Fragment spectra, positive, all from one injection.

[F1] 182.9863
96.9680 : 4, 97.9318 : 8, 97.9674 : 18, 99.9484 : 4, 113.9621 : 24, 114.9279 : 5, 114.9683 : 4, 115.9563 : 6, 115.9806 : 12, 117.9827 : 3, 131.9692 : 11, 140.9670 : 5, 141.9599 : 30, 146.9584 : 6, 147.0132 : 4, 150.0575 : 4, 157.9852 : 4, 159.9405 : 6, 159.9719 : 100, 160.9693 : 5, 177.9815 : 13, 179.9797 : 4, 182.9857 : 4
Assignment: Reads as inorganic or metal-containing ion. tR 66 s.

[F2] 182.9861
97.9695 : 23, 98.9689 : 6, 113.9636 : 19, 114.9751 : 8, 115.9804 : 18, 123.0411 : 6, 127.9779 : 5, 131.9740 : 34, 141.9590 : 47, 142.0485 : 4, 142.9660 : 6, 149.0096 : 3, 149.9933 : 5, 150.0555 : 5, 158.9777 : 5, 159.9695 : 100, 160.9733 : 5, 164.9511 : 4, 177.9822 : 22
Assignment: Reads as inorganic or metal-containing ion. tR 67 s.

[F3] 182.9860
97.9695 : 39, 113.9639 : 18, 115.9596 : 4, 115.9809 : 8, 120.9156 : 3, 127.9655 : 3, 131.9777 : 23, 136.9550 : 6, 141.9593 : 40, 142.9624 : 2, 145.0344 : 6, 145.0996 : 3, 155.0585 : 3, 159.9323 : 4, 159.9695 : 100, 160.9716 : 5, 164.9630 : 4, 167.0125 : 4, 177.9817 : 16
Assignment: Reads as inorganic or metal-containing ion. tR 69 s.

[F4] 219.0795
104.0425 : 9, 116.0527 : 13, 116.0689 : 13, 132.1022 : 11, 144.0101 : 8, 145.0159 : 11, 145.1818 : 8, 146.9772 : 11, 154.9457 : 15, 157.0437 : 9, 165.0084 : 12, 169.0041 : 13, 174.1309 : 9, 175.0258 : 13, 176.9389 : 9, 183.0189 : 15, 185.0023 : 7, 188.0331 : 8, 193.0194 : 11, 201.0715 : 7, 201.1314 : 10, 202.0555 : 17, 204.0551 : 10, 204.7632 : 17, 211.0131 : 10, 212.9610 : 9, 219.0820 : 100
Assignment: Best ion formula, uncertain: C8H15N2O3S+. A better scan would help confirm this. tR 69 s.

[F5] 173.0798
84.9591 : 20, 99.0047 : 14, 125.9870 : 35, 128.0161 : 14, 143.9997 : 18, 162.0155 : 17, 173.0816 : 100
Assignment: Best ion formula, uncertain: C8H13O4+. May be an in-source fragment. Much of the strong signal is not assigned to this ion. tR 70 s.

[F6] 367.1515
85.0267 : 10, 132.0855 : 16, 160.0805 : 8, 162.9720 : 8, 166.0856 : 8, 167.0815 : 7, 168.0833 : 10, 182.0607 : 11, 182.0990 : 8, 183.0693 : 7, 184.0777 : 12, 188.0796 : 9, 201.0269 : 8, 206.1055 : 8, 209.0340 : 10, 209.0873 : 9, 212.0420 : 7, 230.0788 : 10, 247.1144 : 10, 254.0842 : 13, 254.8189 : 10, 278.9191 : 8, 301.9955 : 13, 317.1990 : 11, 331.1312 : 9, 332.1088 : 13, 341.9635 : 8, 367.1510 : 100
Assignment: Ion formula C17H23N2O7+; adduct and structure open. A better scan would help confirm this. tR 73 s.

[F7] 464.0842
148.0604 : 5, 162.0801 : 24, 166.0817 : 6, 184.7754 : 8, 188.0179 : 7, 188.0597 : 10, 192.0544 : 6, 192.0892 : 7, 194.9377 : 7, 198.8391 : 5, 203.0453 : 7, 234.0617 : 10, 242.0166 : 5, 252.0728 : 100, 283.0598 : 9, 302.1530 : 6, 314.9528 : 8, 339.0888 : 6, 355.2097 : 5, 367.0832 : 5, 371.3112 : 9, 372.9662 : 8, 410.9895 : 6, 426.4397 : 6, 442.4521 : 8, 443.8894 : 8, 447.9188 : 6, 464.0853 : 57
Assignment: Likely N(6)-(1,2-dicarboxyethyl)-AMP, O=C(O)CC(Nc1ncnc2c1ncn2C1OC(COP(=O)(O)O)C(O)C1O)C(=O)O (C14H18N5O11P, [M+H]+). Likely class: Purine nucleotides. tR 74 s.
Assigned peaks: 464.0853 precursor; 339.0888 C13H16N4O5P+ loss of CH3NO6; 203.0453 C10H7N2O3+; 192.0544 C5H11N3O3P+; 148.0604 C5H10NO4+
Ranked candidates for C14H18N5O11P [M+H]+: N(6)-(1,2-dicarboxyethyl)-AMP, O=C(O)CC(Nc1ncnc2c1ncn2C1OC(COP(=O)(O)O)C(O)C1O)C(=O)O: 0.79; something else: 0.21

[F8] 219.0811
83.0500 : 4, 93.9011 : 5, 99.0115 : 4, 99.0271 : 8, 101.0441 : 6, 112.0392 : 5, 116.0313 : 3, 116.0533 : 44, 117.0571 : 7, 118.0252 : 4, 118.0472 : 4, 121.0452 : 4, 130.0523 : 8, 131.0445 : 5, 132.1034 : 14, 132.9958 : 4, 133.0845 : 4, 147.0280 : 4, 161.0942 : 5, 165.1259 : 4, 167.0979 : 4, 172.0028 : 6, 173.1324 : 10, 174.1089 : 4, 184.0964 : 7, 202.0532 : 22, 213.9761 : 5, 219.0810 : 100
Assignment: Ion C8H15N2O3S+, likely [M+H]+ of C8H14N2O3S; structure open. A better scan would help confirm this. tR 75 s.
Assigned peaks: 219.0810 precursor; 202.0532 C8H12NO3S+ loss of NH3; 132.9958 C4H5O3S+ loss of C4H10N2; 132.1034 C6H14NO2+ loss of C2HNOS; 131.0445 C4H7N2O3+ loss of C4H8S; 130.0523 C8H6N2+•; 116.0533 C5H10NS+ loss of C3H5NO3; 112.0392 C5H6NO2+ loss of C3H9NOS; 99.0271 C5H7S+ loss of C3H8N2O3; 83.0500 C5H7O+ loss of C3H8N2O2S
Ranked candidates for C8H14N2O3S [M+H]+: CC1(C)NC(C(=O)NCC(=O)O)CS1 (in silico): 0.08; C=CCSCC(N)C(=O)NCC(=O)O (in silico): 0.03; something else: 0.89

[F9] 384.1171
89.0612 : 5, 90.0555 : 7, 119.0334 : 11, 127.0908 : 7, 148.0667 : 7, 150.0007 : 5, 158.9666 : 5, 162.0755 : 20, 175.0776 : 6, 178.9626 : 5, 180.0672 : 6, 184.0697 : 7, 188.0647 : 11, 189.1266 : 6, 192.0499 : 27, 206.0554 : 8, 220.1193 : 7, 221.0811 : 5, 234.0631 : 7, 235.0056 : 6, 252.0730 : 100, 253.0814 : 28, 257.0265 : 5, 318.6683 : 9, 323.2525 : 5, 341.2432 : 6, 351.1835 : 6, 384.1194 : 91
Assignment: [M+H]+ of C14H17N5O8; best candidate, uncertain: S-N6-succinyladenosine, O=C(O)CC(Nc1ncnc2c1ncn2C1OC(CO)C(O)C1O)C(=O)O. Likely class: Purine nucleosides. tR 75 s.
Assigned peaks: 384.1194 precursor; 206.0554 C9H8N3O3+ loss of C5H10N2O5; 180.0672 C9H10NO3+; 119.0334 C4H7O4+; 90.0555 C3H8NO2+; 89.0612 C4H9O2+
Ranked candidates for C14H17N5O8 [M+H]+: S-N6-succinyladenosine, O=C(O)CC(Nc1ncnc2c1ncn2C1OC(CO)C(O)C1O)C(=O)O: 0.60; something else: 0.40

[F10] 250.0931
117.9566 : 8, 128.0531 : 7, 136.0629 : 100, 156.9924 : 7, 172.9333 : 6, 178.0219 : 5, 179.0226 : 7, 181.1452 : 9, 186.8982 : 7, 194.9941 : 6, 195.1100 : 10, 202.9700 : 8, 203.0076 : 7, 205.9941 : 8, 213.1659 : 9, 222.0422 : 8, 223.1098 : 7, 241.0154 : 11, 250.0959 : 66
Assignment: Ion C10H12N5O3+, likely [M+H]+ of C10H11N5O3; structure open. A better scan would help confirm this. tR 75 s.
Assigned peaks: 250.0959 precursor; 136.0629 C5H6N5+ loss of C5H6O3
Ranked candidates for C10H11N5O3 [M+H]+: Nc1ncnc2c1ncn2C1OC(CO)C=C1O: 0.08; Nc1ncnc2c1ncn2C1C=C(O)C(CO)O1 (in silico): 0.05; Nc1ncnc2c1ncn2C1OC(CO)C2OC21: 0.03; something else: 0.84

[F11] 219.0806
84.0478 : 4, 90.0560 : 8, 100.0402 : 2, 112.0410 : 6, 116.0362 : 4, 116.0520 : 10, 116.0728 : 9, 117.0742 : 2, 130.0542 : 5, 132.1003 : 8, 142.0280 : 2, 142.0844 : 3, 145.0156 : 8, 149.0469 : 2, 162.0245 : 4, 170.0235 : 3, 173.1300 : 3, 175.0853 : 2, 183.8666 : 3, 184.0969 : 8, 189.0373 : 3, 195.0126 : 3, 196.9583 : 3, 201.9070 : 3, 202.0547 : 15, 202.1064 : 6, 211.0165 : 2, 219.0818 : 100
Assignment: Best ion formula, uncertain: C8H15N2O3S+. tR 76 s.

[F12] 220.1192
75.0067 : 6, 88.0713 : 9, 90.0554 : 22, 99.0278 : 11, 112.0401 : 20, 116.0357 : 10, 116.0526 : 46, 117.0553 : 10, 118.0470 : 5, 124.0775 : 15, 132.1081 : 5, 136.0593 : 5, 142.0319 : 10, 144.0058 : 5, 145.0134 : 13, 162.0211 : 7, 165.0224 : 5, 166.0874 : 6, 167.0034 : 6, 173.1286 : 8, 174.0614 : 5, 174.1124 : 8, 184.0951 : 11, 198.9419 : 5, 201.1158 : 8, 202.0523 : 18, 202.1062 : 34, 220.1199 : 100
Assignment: Best ion formula, uncertain: C9H18NO5+. tR 77 s.

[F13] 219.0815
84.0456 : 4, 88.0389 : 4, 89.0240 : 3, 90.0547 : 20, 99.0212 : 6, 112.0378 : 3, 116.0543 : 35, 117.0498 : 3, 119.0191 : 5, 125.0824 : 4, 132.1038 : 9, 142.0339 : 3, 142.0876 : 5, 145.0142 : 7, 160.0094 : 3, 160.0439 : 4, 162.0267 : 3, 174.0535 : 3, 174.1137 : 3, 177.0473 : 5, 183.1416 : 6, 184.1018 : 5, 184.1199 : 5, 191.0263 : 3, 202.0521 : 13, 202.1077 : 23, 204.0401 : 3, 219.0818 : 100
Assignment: Best ion formula, uncertain: C8H15N2O3S+. The call may need more than this one scan. tR 78 s.

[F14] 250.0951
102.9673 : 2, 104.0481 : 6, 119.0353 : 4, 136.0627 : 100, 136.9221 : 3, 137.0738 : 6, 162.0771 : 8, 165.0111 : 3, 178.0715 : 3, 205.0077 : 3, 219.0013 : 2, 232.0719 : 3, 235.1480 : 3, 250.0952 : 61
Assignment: Ion formula C10H12N5O3+; adduct and structure open. tR 79 s.
Assigned peaks: 250.0952 precursor; 162.0771 C7H8N5+ loss of C3H4O3; 136.0627 C5H6N5+ loss of C5H6O3
Ranked candidates: Adenosine, Nc1ncnc2c1ncn2C1OC(CO)C(O)C1O as [M+H-H2O]+: 0.30; Nc1ncnc2c1ncn2C1OC(CO)=CC1O as [M+H]+: 0.07; 5-(6-aminopurin-9-yl)-3-hydroxyoxolane-2-carbaldehyde, Nc1ncnc2c1ncn2C1CC(O)C(C=O)O1 as [M+H]+: 0.05; something else: 0.58

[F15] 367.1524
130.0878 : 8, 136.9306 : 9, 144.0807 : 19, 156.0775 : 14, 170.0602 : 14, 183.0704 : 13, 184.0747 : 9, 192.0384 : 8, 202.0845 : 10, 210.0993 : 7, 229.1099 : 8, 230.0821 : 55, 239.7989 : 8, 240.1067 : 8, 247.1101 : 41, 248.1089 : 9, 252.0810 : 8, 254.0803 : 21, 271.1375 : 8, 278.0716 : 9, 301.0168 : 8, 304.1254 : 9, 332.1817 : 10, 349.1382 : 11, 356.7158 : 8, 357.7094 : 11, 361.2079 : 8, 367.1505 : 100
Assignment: [M+H]+ of C17H22N2O7; probably 1-beta-D-Glucopyranosyl-L-tryptophan, NC(Cc1cn(C2OC(CO)C(O)C(O)C2O)c2ccccc12)C(=O)O or a near isomer. A better scan would help confirm this. tR 79 s.
Assigned peaks: 367.1505 precursor; 252.0810 C16H12O3+•; 247.1101 C13H15N2O3+ loss of C4H8O4; 230.0821 C13H12NO3+ loss of C4H11NO4; 229.1099 C14H15NO2+•; 210.0993 C7H16NO6+ loss of C10H7NO; 184.0747 C9H12O4+•; 170.0602 C11H8NO+ loss of C6H15NO6; 144.0807 C10H10N+; 130.0878 C6H12NO2+
Ranked candidates for C17H22N2O7 [M+H]+: Tryptophan 2-C-mannoside, NC(Cc1c(C2OC(CO)C(O)C(O)C2O)[nH]c2ccccc12)C(=O)O: 0.30; O=C(O)C1Cc2c([nH]c3ccccc23)C(C(O)C(O)C(O)C(O)CO)N1: 0.11; 1-beta-D-Glucopyranosyl-L-tryptophan, NC(Cc1cn(C2OC(CO)C(O)C(O)C2O)c2ccccc12)C(=O)O: 0.09; something else: 0.50

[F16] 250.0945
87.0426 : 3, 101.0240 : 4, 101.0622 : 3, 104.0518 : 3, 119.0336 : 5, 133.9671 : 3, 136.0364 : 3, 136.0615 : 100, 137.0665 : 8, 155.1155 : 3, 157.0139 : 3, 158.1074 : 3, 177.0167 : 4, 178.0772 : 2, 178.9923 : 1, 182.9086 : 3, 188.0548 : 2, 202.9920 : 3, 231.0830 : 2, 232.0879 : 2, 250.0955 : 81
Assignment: Ion C10H12N5O3+, likely [M+H]+ of C10H11N5O3; structure open. A better scan would help confirm this. tR 80 s.
Assigned peaks: 250.0955 precursor; 136.0615 C5H6N5+ loss of C5H6O3; 101.0240 C4H5O3+ loss of C6H7N5
Ranked candidates for C10H11N5O3 [M+H]+: Nc1ncnc2c1ncn2C1OC(CO)C=C1O: 0.08; Nc1ncnc2c1ncn2C1C=C(O)C(CO)O1 (in silico): 0.05; Nc1ncnc2c1ncn2C1OC(CO)C2OC21: 0.03; something else: 0.84

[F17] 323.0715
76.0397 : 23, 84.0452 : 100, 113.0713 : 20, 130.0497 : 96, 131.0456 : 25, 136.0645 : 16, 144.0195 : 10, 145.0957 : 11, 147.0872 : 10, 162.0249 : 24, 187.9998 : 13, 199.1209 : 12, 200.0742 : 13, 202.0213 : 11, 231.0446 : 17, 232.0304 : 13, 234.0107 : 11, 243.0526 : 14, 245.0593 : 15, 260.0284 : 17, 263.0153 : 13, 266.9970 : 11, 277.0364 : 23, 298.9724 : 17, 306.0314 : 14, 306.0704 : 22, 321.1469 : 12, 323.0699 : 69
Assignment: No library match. No formula scored well. Small ions: 113.0713 C5H9N2O+, 84.0452 C4H6NO+, 76.0397 C2H6NO2+. tR 81 s.

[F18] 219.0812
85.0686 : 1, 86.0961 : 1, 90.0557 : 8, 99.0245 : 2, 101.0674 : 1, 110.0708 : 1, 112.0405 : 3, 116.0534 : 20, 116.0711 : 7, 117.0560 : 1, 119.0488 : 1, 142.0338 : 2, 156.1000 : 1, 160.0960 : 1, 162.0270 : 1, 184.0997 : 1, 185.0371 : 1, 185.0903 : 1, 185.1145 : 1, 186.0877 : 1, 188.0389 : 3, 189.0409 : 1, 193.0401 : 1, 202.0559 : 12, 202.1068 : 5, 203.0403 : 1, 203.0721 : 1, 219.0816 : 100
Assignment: Best ion formula, uncertain: C8H15N2O3S+. The call may need more than this one scan. tR 82 s.
Assigned peaks: 219.0816 precursor; 188.0389 C7H10NO3S+ loss of CH5N; 142.0338 C6H8NOS+ loss of C2H7NO2; 119.0488 C8H7O+ loss of H8N2O2S; 116.0711 C5H10NO2+ loss of C3H5NOS; 116.0534 C5H10NS+ loss of C3H5NO3; 112.0405 C5H6NO2+ loss of C3H9NOS; 90.0557 C3H8NO2+ loss of C5H7NOS; 86.0961 C5H12N+ loss of C3H3NO3S

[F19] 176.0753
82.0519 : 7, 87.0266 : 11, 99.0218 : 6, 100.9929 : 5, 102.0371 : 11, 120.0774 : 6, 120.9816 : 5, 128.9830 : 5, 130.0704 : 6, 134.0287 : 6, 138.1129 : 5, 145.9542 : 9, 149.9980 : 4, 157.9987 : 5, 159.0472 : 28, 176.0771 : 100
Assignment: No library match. Ranked ion formulas (unconfirmed): C7H14NO2S+ (score 0.53, explains 41%). If right, neutral C7H13NO2S, [M+H]+. Assuming C7H14NO2S+: assigned ions: 159.0472 C7H11O2S+, 134.0287 C4H8NO2S+, 102.0371 C4H8NS+, 87.0266 C4H7S+. Neutral losses: C3H6 to 134.0287, CH2O2 to 130.0704. tR 82 s.

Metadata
Species: Mus musculus
MS platform: maXis
Preparation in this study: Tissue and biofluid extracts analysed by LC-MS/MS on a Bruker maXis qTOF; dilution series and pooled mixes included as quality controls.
Treatment: poly I:C, no Streptococcus
Material: brain
Project: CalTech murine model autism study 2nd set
